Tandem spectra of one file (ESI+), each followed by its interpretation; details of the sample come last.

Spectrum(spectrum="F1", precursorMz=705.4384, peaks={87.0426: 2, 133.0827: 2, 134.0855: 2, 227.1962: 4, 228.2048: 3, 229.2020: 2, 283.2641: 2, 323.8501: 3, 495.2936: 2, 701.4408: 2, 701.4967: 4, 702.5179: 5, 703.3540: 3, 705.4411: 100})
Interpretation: The ion is C34H66NaO13+. A better scan would help confirm this. tR 6.7 min.

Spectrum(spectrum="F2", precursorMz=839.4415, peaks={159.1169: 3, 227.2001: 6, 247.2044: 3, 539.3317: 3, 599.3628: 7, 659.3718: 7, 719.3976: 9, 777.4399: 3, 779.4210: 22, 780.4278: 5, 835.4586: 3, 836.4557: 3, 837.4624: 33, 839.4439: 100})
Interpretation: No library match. No confident formula. Mass differences fit C2H4O2 to 779.4210, C6H12O6 to 659.3718. tR 6.8 min.

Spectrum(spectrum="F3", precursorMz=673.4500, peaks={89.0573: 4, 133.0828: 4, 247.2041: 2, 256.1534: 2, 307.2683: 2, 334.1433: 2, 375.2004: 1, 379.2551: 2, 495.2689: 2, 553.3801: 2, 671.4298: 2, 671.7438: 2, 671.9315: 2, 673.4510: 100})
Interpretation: Tentative composition C36H65O11+. A better scan would help confirm this. tR 6.7 min.

Spectrum(spectrum="F4", precursorMz=700.4846, peaks={85.0995: (7, "C6H13+"), 87.0431: (14, "C4H7O2+"), 89.0573: (5, "C4H9O2+"), 117.0689: (5, "C9H9+"), 133.0855: (11, "C6H13O3+"), 199.1260: 7, 227.1986: (100, "C14H27O2+"), 228.2016: 10, 259.1990: 5, 342.1866: (5, "C17H28NO6+"), 697.3751: 24, 698.3742: 11, 698.4654: 5, 700.4830: (63, "C34H70NO13+ (precursor)")})
Interpretation: Likely CCCCCCCCCCCC(=O)OCCOCCOCCOCCOCCOCCOCCOCCOCCOCCOC(C)=O or a close isomer (C34H66O13, [M+NH4]+). Class: Fatty Acyls. (p = 0.72). tR 6.8 min.
Structure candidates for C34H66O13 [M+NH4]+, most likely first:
CCCCCCCCCCCC(=O)OCCOCCOCCOCCOCCOCCOCCOCCOCCOCCOC(C)=O (0.72)
none of these (0.28)

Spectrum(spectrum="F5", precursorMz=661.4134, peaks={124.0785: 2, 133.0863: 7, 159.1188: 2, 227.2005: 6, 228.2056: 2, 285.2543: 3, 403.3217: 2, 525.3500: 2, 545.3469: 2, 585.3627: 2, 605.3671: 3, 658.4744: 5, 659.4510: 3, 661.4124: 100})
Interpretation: Tentative composition C34H61O12+. A better scan would help confirm this. tR 6.8 min.

Spectrum(spectrum="F6", precursorMz=712.5247, peaks={89.0581: (17, "C4H9O2+"), 105.0678: (9, "C8H9+"), 121.0629: (9, "C8H9O+"), 133.0841: (14, "C6H13O3+"), 199.1331: 12, 227.1996: (13, "C14H27O2+"), 307.2578: (30, "C20H35O2+"), 308.2676: 11, 325.2748: 28, 326.2733: 17, 677.4861: 12, 708.7319: 8, 709.3968: 19, 712.5218: (100, "C36H74NO12+ (precursor)")})
Interpretation: Tentative composition C36H74NO12+. A better scan would help confirm this. (p = 0.77). tR 6.7 min.

Spectrum(spectrum="F7", precursorMz=555.3499, peaks={89.0596: (5, "C4H9O2+"), 133.0871: 6, 177.1092: (6, "C8H17O4+"), 227.1996: (100, "C14H27O2+"), 228.2007: 17, 255.2298: (23, "C16H31O2+"), 256.2322: 5, 257.2231: 4, 259.2402: 3, 283.2618: 3, 359.2839: 3, 537.3636: 4, 553.3261: 12, 555.3474: (55, "C28H52NaO9+ (precursor)")})
Interpretation: Ion C28H52NaO9+, likely [M+Na]+ of C28H52O9; structure open. Class: Fatty Acyls. A better scan would help confirm this. (p = 0.85). tR 6.8 min.
Structure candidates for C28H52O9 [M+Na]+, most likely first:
CCCCCCCCCC(CC(=O)O)OC(=O)CC(CCCCCCC)OC1OC(C)C(O)C(O)C1O (0.11)
CCCCCCCCCC(CC(=O)OC(CCCCCCC)CC(=O)O)OC1OC(C)C(O)C(O)C1O (0.07)
none of these (0.82)

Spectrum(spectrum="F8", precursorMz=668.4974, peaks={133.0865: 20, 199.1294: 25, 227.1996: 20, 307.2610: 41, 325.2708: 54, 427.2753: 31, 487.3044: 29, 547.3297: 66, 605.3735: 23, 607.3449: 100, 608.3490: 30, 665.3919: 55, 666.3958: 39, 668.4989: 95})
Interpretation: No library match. No confident formula. tR 6.7 min.

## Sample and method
Source: Homo sapiens
Acquired on: maXis
Study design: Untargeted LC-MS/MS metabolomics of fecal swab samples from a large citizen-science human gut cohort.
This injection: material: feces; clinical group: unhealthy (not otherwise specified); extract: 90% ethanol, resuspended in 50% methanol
Dataset: AmericanGut3K dataset
Accession: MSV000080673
